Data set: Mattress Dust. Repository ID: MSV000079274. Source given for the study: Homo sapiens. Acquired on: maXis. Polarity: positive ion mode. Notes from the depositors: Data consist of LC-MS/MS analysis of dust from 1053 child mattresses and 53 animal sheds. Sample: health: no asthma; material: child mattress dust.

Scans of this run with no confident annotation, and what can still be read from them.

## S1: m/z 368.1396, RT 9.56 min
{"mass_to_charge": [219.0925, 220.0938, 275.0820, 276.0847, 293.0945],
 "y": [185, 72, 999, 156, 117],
 "ann": ["C15H11N2+", "", "C17H11N2O2+ loss of C6H7N", "", "C22H13O+ loss of CH5N3O"]}
Interpretation: Likely formula C23H17N3O2 ([M+H]+, ion C23H18N3O2+). (p = 0.78).
Structure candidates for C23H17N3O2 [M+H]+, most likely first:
O=C(Nc1ccccc1)c1cc2ccccc2c(N=Nc2ccccc2)c1O (43%)
6-oxo-N,3,4-triphenyl-1H-pyridazine-5-carboxamide, O=C(Nc1ccccc1)c1c(-c2ccccc2)c(-c2ccccc2)n[nH]c1=O (4%)
something else (53%)

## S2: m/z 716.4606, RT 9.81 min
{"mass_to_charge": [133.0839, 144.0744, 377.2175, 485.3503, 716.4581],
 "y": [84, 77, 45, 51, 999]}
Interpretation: Best ion formula, uncertain: C34H70NO12S+. A better scan would help confirm this.

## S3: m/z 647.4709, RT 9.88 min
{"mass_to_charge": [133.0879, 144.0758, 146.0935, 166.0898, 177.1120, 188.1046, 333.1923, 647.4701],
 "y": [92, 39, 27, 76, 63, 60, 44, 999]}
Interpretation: Best ion formula, uncertain: C33H68NaO10+. A better scan would help confirm this.

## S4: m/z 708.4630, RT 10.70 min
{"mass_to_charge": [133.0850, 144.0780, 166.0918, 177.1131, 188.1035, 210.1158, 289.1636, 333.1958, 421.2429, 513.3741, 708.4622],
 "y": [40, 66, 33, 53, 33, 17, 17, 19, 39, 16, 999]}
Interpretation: Formula candidates: C39H67NO8P+ (100% of fragment height).

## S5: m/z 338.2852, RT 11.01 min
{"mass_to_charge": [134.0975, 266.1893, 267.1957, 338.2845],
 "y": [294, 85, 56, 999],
 "ann": ["C9H12N+", "C19H24N+ from *C(C)(C)c1ccc(Nc2ccc(C(C)(C)C)cc2)cc1", "", "precursor"]}
Interpretation: Likely CC(C)(C)CC(C)(C)c1ccc(Nc2ccc(C(C)(C)C)cc2)cc1 (C24H35N, [M+H]+). (p = 0.74).
Structure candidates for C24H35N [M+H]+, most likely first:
CC(C)(C)CC(C)(C)c1ccc(Nc2ccc(C(C)(C)C)cc2)cc1 (74%)
something else (26%)

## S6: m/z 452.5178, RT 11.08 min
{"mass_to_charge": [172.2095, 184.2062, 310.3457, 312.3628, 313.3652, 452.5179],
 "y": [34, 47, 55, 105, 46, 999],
 "ann": ["", "C12H26N+", "C21H44N+", "C21H46N+", "", "precursor"]}
Interpretation: Tentatively tris-decyl(methyl)azanium, CCCCCCCCCC[N+](C)(CCCCCCCCCC)CCCCCCCCCC or a related isomer (C31H66N, [M]+). Class: Organonitrogen compounds. (p = 0.59).
Structure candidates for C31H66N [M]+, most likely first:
tris-decyl(methyl)azanium, CCCCCCCCCC[N+](C)(CCCCCCCCCC)CCCCCCCCCC (59%)
decyl-dimethyl-nonadecylazanium, CCCCCCCCCCCCCCCCCCC[N+](C)(C)CCCCCCCCCC (9%)
something else (32%)

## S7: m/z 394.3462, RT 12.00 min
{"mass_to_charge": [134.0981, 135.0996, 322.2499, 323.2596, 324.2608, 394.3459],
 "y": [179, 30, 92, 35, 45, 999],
 "ann": ["C9H12N+", "", "C23H32N+ from *C(C)(C)c1ccc(Nc2ccc(C(C)(C)CC(C)(C)C)cc2)cc1", "", "", "precursor"]}
Interpretation: Likely DODPA, CC(C)(C)CC(C)(C)c1ccc(Nc2ccc(C(C)(C)CC(C)(C)C)cc2)cc1 (C28H43N, [M+H]+). Class: Benzene and substituted derivatives. (p = 0.71).
Structure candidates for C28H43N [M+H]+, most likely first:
DODPA, CC(C)(C)CC(C)(C)c1ccc(Nc2ccc(C(C)(C)CC(C)(C)C)cc2)cc1 (71%)
CCCCCC(C)(C)c1ccc(Nc2ccc(C(C)(C)CCCCC)cc2)cc1 (12%)
CCC(C)(C)C(C)(C)c1ccc(Nc2ccc(C(C)(C)C(C)(C)CC)cc2)cc1 (4%)
something else (13%)

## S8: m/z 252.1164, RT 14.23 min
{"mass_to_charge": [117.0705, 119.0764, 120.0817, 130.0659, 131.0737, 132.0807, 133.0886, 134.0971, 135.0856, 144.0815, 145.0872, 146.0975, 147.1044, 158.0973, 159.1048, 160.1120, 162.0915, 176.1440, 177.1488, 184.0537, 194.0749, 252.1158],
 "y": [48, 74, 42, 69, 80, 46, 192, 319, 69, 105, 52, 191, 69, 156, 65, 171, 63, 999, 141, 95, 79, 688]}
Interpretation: Formula candidates: C12H18N3OS+ (95% of fragment height).

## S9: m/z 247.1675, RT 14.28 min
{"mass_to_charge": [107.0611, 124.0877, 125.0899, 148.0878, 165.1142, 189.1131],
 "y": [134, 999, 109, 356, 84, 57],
 "ann": ["C6H7N2+", "C6H10N3+", "", "C8H10N3+ loss of C4H9N3", "C8H13N4+ loss of C4H6N2", "C10H13N4+ loss of C2H6N2"]}
Interpretation: Best ion formula, uncertain: C12H19N6+. (p = 0.74)
